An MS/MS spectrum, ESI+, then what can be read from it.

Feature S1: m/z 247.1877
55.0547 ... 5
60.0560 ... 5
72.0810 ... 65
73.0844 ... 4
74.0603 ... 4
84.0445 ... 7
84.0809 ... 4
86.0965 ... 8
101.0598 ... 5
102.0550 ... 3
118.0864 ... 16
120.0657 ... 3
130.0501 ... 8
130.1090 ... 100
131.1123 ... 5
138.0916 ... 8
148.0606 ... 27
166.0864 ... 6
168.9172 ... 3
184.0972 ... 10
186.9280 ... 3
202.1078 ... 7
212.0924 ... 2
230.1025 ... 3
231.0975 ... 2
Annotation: By mass alone: 86.0965 C5H12N+, 72.0810 C4H10N+. Formula: undetermined. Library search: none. It comes off at 0.3 min.

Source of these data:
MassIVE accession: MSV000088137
